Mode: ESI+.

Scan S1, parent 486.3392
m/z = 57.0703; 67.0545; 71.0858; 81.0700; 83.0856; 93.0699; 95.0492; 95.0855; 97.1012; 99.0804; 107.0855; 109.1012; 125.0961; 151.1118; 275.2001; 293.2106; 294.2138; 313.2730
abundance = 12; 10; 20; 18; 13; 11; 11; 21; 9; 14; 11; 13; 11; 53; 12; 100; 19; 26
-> Fragments with one fitting formula: 109.1012 C8H13+, 107.0855 C8H11+, 97.1012 C7H13+, 95.0855 C7H11+, 93.0699 C7H9+, 83.0856 C6H11+, 81.0700 C6H9+, 71.0858 C5H11+, 67.0545 C5H7+, 57.0703 C4H9+. Elutes at 4.2 min.

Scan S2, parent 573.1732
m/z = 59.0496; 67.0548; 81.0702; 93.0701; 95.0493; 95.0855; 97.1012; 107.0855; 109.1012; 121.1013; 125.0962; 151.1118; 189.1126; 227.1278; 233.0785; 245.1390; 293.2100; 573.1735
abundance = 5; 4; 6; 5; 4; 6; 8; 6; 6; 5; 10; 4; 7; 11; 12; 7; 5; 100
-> Likely formula C30H30O10 ([M+Na]+, ion C30H30NaO10+). A better scan would help confirm this. Elutes at 4.2 min.
Chance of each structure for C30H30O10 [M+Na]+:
  O=C(OCCOCCOC(=O)c1ccccc1C(=O)OCCOCCOC(=O)c1ccccc1)c1ccccc1 (in silico) 0.16
  none of these 0.84
Annotated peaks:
  573.1735 C30H30NaO10+ (precursor)
  245.1390 C12H21O5+
  233.0785 C11H14NaO4+
  227.1278 C12H19O4+
  189.1126 C9H17O4+
  151.1118 C10H15O+
  109.1012 C8H13+
  107.0855 C8H11+
  97.1012 C7H13+
  95.0855 C7H11+
  95.0493 C6H7O+
  93.0701 C7H9+
  81.0702 C6H9+
  67.0548 C5H7+
  59.0496 C3H7O+

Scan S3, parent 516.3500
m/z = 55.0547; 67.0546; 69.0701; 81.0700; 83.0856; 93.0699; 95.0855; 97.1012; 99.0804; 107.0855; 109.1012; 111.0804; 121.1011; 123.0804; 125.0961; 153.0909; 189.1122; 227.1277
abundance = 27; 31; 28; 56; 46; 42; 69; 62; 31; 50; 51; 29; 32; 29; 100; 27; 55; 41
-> Fragments with one fitting formula: 109.1012 C8H13+, 107.0855 C8H11+, 97.1012 C7H13+, 95.0855 C7H11+, 93.0699 C7H9+, 83.0856 C6H11+, 81.0700 C6H9+, 69.0701 C5H9+, 67.0546 C5H7+, 55.0547 C4H7+. Ranked ion formulas (unconfirmed): C27H50NO8+ (score 0.16, explains 100%). Elutes at 4.1 min.

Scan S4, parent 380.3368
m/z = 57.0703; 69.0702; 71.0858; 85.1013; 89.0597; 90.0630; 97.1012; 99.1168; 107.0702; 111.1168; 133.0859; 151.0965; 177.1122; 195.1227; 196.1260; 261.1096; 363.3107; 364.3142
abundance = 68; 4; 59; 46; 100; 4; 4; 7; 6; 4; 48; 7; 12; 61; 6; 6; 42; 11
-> [M+NH4]+ of C20H42O5; probably 3,6,9,12-Tetraoxatetracosan-1-ol, CCCCCCCCCCCCOCCOCCOCCOCCO or a near isomer. Likely class: Organooxygen compounds. Elutes at 4.4 min.
Chance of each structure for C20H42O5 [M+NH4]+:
  3,6,9,12-Tetraoxatetracosan-1-ol, CCCCCCCCCCCCOCCOCCOCCOCCO 0.78
  2-[2-[2-[2-(5-methylundecoxy)ethoxy]ethoxy]ethoxy]ethanol, CCCCCCC(C)CCCCOCCOCCOCCOCCO 0.05
  none of these 0.17
Annotated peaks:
  363.3107 C20H43O5+
  195.1227 C8H19O5+
  151.0965 C6H15O4+
  107.0702 C4H11O3+
  99.1168 C7H15+
  97.1012 C7H13+
  85.1013 C6H13+
  71.0858 C5H11+
  57.0703 C4H9+

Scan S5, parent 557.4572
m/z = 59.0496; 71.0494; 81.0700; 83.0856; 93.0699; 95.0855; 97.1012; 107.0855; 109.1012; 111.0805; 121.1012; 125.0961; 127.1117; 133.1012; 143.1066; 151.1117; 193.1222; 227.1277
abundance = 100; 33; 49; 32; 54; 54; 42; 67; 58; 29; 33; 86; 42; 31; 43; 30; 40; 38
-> Composition C36H61O4+; not identified further. A better scan would help confirm this. Elutes at 4.1 min.
Annotated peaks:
  227.1277 C12H19O4+
  193.1222 C12H17O2+
  151.1117 C10H15O+
  143.1066 C8H15O2+
  127.1117 C8H15O+
  111.0805 C7H11O+
  109.1012 C8H13+
  107.0855 C8H11+
  97.1012 C7H13+
  95.0855 C7H11+
  93.0699 C7H9+
  83.0856 C6H11+
  81.0700 C6H9+
  71.0494 C4H7O+
  59.0496 C3H7O+

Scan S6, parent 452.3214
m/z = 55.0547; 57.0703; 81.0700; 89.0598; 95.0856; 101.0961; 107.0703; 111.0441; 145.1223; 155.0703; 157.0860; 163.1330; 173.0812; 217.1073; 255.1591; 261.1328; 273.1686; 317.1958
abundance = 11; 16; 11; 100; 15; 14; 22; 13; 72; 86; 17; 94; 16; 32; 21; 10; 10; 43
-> [M+NH4]+ of C22H42O8; best candidate, uncertain: Bis[2-(2-butoxyethoxy)ethyl] hexandioate, CCCCOCCOCCOC(=O)CCCCC(=O)OCCOCCOCCCC. Elutes at 4.2 min.
Chance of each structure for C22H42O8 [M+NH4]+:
  Bis[2-(2-butoxyethoxy)ethyl] hexandioate, CCCCOCCOCCOC(=O)CCCCC(=O)OCCOCCOCCCC 0.69
  bis[2-(2-butoxyethoxy)ethyl] 2-propylpropanedioate, CCCCOCCOCCOC(=O)C(CCC)C(=O)OCCOCCOCCCC 0.03
  none of these 0.28
Annotated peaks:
  217.1073 C10H17O5+
  173.0812 C8H13O4+
  163.1330 C8H19O3+
  157.0860 C8H13O3+
  155.0703 C8H11O3+
  145.1223 C8H17O2+
  111.0441 C6H7O2+
  107.0703 C4H11O3+
  101.0961 C6H13O+
  95.0856 C7H11+
  89.0598 C4H9O2+
  81.0700 C6H9+
  57.0703 C4H9+
  55.0547 C4H7+

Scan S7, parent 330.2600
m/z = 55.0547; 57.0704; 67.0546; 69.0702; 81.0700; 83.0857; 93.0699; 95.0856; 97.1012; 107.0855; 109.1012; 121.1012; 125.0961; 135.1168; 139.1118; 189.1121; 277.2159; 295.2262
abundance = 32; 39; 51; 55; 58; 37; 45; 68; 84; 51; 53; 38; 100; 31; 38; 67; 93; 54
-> Fragments with one fitting formula: 109.1012 C8H13+, 107.0855 C8H11+, 97.1012 C7H13+, 95.0856 C7H11+, 93.0699 C7H9+, 83.0857 C6H11+, 81.0700 C6H9+, 69.0702 C5H9+, 67.0546 C5H7+, 57.0704 C4H9+, 55.0547 C4H7+. Elutes at 4.2 min.

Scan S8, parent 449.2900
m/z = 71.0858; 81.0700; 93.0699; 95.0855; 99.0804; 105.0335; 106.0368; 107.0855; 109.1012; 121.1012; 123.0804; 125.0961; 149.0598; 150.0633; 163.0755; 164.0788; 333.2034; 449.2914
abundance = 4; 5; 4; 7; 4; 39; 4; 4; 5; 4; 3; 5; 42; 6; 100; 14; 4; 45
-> Ion formula probably C24H42NaO6+. Elutes at 4.2 min.
Annotated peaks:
  449.2914 C24H42NaO6+ (precursor)
  163.0755 C10H11O2+
  149.0598 C9H9O2+
  109.1012 C8H13+
  107.0855 C8H11+
  105.0335 C7H5O+
  99.0804 C6H11O+
  95.0855 C7H11+
  81.0700 C6H9+
  71.0858 C5H11+

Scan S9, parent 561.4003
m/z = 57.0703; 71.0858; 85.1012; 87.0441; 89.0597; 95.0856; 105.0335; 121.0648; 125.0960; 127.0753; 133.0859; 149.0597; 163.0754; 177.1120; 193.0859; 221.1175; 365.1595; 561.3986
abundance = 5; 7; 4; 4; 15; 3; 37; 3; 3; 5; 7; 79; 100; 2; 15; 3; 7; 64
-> Tentatively Octaethylene glycol monododecyl ether, CCCCCCCCCCCCOCCOCCOCCOCCOCCOCCOCCOCCO or a related isomer (C28H58O9, [M+Na]+). Likely class: Organooxygen compounds. This ion alone may not settle the call. Elutes at 4.4 min.
Annotated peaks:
  561.3986 C28H58NaO9+ (precursor)
  193.0859 C11H13O3+
  163.0754 C10H11O2+
  149.0597 C9H9O2+
  127.0753 C7H11O2+
  105.0335 C7H5O+
  89.0597 C4H9O2+
  71.0858 C5H11+
  57.0703 C4H9+

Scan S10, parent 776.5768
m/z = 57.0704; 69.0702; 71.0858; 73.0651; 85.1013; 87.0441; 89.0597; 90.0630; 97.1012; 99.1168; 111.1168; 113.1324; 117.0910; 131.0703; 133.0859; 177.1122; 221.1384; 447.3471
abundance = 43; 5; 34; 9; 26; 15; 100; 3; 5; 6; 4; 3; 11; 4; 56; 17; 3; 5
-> Likely formula C38H78O14 ([M+NH4]+, ion C38H82NO14+). Likely class: Organooxygen compounds. Elutes at 4.3 min.
Chance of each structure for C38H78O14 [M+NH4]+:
  CCCCCCCCCCCCOCCOCCOCCOCCOCCOCCOCCOCCOCCOCCOCCOCCOCCO 0.30
  none of these 0.70
Annotated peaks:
  177.1122 C8H17O4+
  131.0703 C6H11O3+
  117.0910 C6H13O2+
  111.1168 C8H15+
  99.1168 C7H15+
  97.1012 C7H13+
  89.0597 C4H9O2+
  87.0441 C4H7O2+
  85.1013 C6H13+
  73.0651 C4H9O+
  71.0858 C5H11+
  69.0702 C5H9+
  57.0704 C4H9+

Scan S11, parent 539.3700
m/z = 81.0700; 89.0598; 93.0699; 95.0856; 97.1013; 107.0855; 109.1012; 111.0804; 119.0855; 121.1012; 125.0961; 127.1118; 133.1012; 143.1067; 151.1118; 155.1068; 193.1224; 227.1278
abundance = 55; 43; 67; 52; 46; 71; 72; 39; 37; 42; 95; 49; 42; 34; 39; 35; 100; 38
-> Fragments with one fitting formula: 119.0855 C9H11+, 109.1012 C8H13+, 107.0855 C8H11+, 97.1013 C7H13+, 95.0856 C7H11+, 93.0699 C7H9+, 89.0598 C4H9O2+, 81.0700 C6H9+. Ranked ion formulas (unconfirmed): C27H56O8P+ (score 0.19, explains 100%); C34H51O5+ (score 0.11, explains 100%). Elutes at 4.1 min.

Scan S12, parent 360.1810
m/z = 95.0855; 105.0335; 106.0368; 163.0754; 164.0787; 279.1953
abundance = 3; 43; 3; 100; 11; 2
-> [M+NH4]+ of C20H22O5; best candidate, uncertain: Di(propylene glycol) dibenzoate, CC(COCC(C)OC(=O)c1ccccc1)OC(=O)c1ccccc1. Likely class: Benzene and substituted derivatives. Elutes at 4.1 min.
Chance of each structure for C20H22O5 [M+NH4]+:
  Di(propylene glycol) dibenzoate, CC(COCC(C)OC(=O)c1ccccc1)OC(=O)c1ccccc1 0.62
  2-(2-benzoyloxypropoxy)propyl benzoate, CC(COC(=O)c1ccccc1)OCC(C)OC(=O)c1ccccc1 0.14
  2-(1-benzoyloxypropan-2-yloxy)propyl benzoate, CC(COC(=O)c1ccccc1)OC(C)COC(=O)c1ccccc1 0.06
  3-(3-benzoyloxypropoxy)propyl benzoate, O=C(OCCCOCCCOC(=O)c1ccccc1)c1ccccc1 0.04
  none of these 0.14
Annotated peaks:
  163.0754 C10H11O2+
  105.0335 C7H5O+

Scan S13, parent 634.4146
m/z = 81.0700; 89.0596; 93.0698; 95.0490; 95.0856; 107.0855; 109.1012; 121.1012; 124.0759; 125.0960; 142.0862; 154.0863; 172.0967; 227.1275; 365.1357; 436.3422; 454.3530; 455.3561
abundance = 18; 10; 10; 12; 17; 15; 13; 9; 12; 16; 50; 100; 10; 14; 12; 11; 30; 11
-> Mass differences fit C6H12O6 to 454.3530. Fragments with one fitting formula: 109.1012 C8H13+, 107.0855 C8H11+, 95.0856 C7H11+, 93.0698 C7H9+, 89.0596 C4H9O2+, 81.0700 C6H9+. Ranked ion formulas (unconfirmed): C32H60NO11+ (score 0.37, explains 92%). Elutes at 4.1 min.

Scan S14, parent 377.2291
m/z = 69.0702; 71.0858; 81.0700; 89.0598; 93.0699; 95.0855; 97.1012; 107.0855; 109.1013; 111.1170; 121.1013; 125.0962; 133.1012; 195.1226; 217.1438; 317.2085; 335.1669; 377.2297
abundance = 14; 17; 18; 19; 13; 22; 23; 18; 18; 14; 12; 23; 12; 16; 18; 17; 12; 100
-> Ion formula probably C20H34NaO5+. Elutes at 4.2 min.
Annotated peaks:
  377.2297 C20H34NaO5+ (precursor)
  317.2085 C18H30NaO3+
  217.1438 C11H21O4+
  195.1226 C8H19O5+
  111.1170 C8H15+
  109.1013 C8H13+
  107.0855 C8H11+
  97.1012 C7H13+
  95.0855 C7H11+
  93.0699 C7H9+
  81.0700 C6H9+
  71.0858 C5H11+
  69.0702 C5H9+

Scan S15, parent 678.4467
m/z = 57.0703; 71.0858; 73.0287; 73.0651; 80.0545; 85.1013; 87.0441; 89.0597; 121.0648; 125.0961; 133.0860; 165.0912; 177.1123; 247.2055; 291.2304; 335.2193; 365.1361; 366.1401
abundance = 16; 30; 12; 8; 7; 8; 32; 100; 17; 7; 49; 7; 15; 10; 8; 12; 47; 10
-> Likely formula C34H60O12 ([M+NH4]+, ion C34H64NO12+). A better scan would help confirm this. Elutes at 4.2 min.
Chance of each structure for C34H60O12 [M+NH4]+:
  CCCCCCCCCc1ccc(OCCOCCOCCOCCOCCOCCOCCOCCOCCOC(=O)O)cc1 (in silico) 0.06
  CCCCCCCCc1ccc(OCCOCCOCCOCCOCCOCCOCCOCCOCCOCC(=O)O)cc1 0.03
  CCCCCCCC(=O)c1ccc(OCCOCCOCCOCCOCCOCCOCCOCCOCCOCCO)cc1 0.03
  none of these 0.88
Annotated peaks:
  365.1361 C22H21O5+
  291.2304 C19H31O2+
  247.2055 C17H27O+
  177.1123 C8H17O4+
  165.0912 C10H13O2+
  121.0648 C8H9O+
  89.0597 C4H9O2+
  87.0441 C4H7O2+
  85.1013 C6H13+
  73.0651 C4H9O+
  73.0287 C3H5O2+
  71.0858 C5H11+
  57.0703 C4H9+

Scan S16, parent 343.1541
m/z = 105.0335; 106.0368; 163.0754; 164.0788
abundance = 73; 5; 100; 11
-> [M+H]+ of C20H22O5; best candidate, uncertain: Di(propylene glycol) dibenzoate, CC(COCC(C)OC(=O)c1ccccc1)OC(=O)c1ccccc1. Likely class: Benzene and substituted derivatives. Elutes at 4.1 min.
Chance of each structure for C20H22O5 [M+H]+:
  Di(propylene glycol) dibenzoate, CC(COCC(C)OC(=O)c1ccccc1)OC(=O)c1ccccc1 0.61
  2-(2-benzoyloxypropoxy)propyl benzoate, CC(COC(=O)c1ccccc1)OCC(C)OC(=O)c1ccccc1 0.11
  3-(3-benzoyloxypropoxy)propyl benzoate, O=C(OCCCOCCCOC(=O)c1ccccc1)c1ccccc1 0.10
  2-(1-benzoyloxypropan-2-yloxy)propyl benzoate, CC(COC(=O)c1ccccc1)OC(C)COC(=O)c1ccccc1 0.09
  none of these 0.09
Annotated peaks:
  163.0754 C10H11O2+
  105.0335 C7H5O+

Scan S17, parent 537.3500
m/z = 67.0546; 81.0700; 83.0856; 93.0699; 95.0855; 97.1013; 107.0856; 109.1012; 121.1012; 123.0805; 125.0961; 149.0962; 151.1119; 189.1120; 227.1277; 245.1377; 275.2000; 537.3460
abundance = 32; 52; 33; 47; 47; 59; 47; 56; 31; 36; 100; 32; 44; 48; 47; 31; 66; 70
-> Fragments with one fitting formula: 109.1012 C8H13+, 107.0856 C8H11+, 97.1013 C7H13+, 95.0855 C7H11+, 93.0699 C7H9+, 83.0856 C6H11+, 81.0700 C6H9+, 67.0546 C5H7+. Elutes at 4.2 min.

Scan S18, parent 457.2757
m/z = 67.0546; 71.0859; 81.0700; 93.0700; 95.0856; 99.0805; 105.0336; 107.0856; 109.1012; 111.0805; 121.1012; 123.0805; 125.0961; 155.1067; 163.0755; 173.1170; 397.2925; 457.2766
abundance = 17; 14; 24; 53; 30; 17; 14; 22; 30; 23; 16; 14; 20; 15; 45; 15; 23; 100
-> Tentatively Bis[2-(2-butoxyethoxy)ethyl] hexandioate, CCCCOCCOCCOC(=O)CCCCC(=O)OCCOCCOCCCC or a related isomer (C22H42O8, [M+Na]+). This ion alone may not settle the call. Elutes at 4.2 min.
Annotated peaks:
  457.2766 C22H42NaO8+ (precursor)
  173.1170 C9H17O3+
  163.0755 C10H11O2+
  155.1067 C9H15O2+
  111.0805 C7H11O+
  109.1012 C8H13+
  107.0856 C8H11+
  105.0336 C7H5O+
  99.0805 C6H11O+
  95.0856 C7H11+
  93.0700 C7H9+
  81.0700 C6H9+
  71.0859 C5H11+
  67.0546 C5H7+

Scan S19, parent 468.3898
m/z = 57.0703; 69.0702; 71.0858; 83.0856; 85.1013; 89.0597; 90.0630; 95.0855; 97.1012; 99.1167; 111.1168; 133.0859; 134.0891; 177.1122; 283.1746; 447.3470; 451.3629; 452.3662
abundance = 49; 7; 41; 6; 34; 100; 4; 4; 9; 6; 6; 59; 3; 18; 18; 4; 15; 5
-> Tentatively Hexaethylene glycol monododecyl ether, CCCCCCCCCCCCOCCOCCOCCOCCOCCOCCO or a related isomer (C24H50O7, [M+NH4]+). Likely class: Organooxygen compounds. Elutes at 4.3 min.
Chance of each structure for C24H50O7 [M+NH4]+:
  Hexaethylene glycol monododecyl ether, CCCCCCCCCCCCOCCOCCOCCOCCOCCOCCO 0.57
  none of these 0.43
Annotated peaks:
  451.3629 C24H51O7+
  283.1746 C12H27O7+
  111.1168 C8H15+
  99.1167 C7H15+
  97.1012 C7H13+
  95.0855 C7H11+
  85.1013 C6H13+
  83.0856 C6H11+
  71.0858 C5H11+
  69.0702 C5H9+
  57.0703 C4H9+

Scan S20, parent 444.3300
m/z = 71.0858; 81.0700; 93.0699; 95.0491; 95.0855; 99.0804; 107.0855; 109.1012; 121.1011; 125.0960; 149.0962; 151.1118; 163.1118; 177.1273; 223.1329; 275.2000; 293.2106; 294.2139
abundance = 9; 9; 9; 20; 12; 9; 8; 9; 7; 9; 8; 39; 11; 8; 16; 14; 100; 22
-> Ion formula probably C24H46NO6+. A better scan would help confirm this. Much of the strong signal is not assigned to this ion. Elutes at 4.2 min.

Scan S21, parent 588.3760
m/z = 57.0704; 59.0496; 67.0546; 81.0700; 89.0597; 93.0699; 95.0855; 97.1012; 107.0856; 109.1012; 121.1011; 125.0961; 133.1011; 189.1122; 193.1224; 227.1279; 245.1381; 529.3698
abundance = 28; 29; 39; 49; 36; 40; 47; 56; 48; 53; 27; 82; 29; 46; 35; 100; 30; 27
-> Likely formula C30H50O10 ([M+NH4]+, ion C30H54NO10+). A better scan would help confirm this. Elutes at 4.1 min.
Annotated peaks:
  245.1381 C12H21O5+
  227.1279 C12H19O4+
  193.1224 C12H17O2+
  189.1122 C9H17O4+
  109.1012 C8H13+
  107.0856 C8H11+
  97.1012 C7H13+
  95.0855 C7H11+
  93.0699 C7H9+
  89.0597 C4H9O2+
  81.0700 C6H9+
  67.0546 C5H7+
  59.0496 C3H7O+
  57.0704 C4H9+

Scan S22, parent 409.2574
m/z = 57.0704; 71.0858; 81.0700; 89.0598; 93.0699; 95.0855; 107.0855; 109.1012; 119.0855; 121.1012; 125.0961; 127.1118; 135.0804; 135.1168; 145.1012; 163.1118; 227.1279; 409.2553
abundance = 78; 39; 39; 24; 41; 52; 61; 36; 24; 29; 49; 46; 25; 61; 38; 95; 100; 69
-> Ion formula probably C21H38NaO6+. This ion alone may not settle the call. Elutes at 4.1 min.
Annotated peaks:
  409.2553 C21H38NaO6+ (precursor)
  227.1279 C12H19O4+
  163.1118 C11H15O+
  145.1012 C11H13+
  135.1168 C10H15+
  127.1118 C8H15O+
  119.0855 C9H11+
  109.1012 C8H13+
  107.0855 C8H11+
  95.0855 C7H11+
  93.0699 C7H9+
  81.0700 C6H9+
  71.0858 C5H11+
  57.0704 C4H9+

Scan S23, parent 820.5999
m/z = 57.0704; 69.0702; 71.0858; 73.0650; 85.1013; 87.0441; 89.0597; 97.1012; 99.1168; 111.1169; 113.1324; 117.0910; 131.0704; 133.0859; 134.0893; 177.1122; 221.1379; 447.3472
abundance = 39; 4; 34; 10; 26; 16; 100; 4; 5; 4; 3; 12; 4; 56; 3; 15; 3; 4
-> Likely formula C40H82O15 ([M+NH4]+, ion C40H86NO15+). Elutes at 4.3 min.
Chance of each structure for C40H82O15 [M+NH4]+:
  CCCCCCCCCCCCOCCOCCOCCOCCOCCOCCOCCOCCOCCOCCOCCOCCOCCOCCO 0.42
  none of these 0.58
Annotated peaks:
  447.3472 C28H47O4+
  177.1122 C8H17O4+
  131.0704 C6H11O3+
  117.0910 C6H13O2+
  111.1169 C8H15+
  99.1168 C7H15+
  97.1012 C7H13+
  89.0597 C4H9O2+
  87.0441 C4H7O2+
  85.1013 C6H13+
  73.0650 C4H9O+
  71.0858 C5H11+
  69.0702 C5H9+
  57.0704 C4H9+

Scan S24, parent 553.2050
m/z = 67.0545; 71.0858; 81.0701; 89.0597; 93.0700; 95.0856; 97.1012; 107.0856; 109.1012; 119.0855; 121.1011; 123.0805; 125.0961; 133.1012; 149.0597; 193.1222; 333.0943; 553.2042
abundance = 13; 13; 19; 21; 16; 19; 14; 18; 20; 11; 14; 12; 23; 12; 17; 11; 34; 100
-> Ion formula probably C28H34NaO10+. A better scan would help confirm this. Elutes at 4.2 min.
Annotated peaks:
  553.2042 C28H34NaO10+ (precursor)
  333.0943 C15H18NaO7+
  193.1222 C12H17O2+
  149.0597 C9H9O2+
  119.0855 C9H11+
  109.1012 C8H13+
  107.0856 C8H11+
  97.1012 C7H13+
  95.0856 C7H11+
  93.0700 C7H9+
  89.0597 C4H9O2+
  81.0701 C6H9+
  71.0858 C5H11+
  67.0545 C5H7+

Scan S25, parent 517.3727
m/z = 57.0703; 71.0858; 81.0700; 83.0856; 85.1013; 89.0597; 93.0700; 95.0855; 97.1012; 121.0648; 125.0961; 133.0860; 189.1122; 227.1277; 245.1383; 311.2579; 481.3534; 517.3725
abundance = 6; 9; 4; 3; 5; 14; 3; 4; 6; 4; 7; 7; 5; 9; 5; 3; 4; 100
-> Ion formula probably C28H53O8+. Elutes at 4.4 min.
Annotated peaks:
  517.3725 C28H53O8+ (precursor)
  481.3534 C28H49O6+
  311.2579 C19H35O3+
  245.1383 C12H21O5+
  227.1277 C12H19O4+
  189.1122 C9H17O4+
  121.0648 C8H9O+
  97.1012 C7H13+
  95.0855 C7H11+
  93.0700 C7H9+
  85.1013 C6H13+
  83.0856 C6H11+
  81.0700 C6H9+
  71.0858 C5H11+
  57.0703 C4H9+

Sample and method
Species: Homo sapiens
MS platform: Q Exactive
Study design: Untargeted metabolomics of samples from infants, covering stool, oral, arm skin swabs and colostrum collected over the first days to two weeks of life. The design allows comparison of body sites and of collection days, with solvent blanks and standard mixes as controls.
Sample metadata: time: day 2; material: oral cavity swab; method: C18 reverse phase, positive ESI, Q Exactive; extract: ethanol-water (9:1)
Keywords: SEED, untargeted metabolomics, fecal
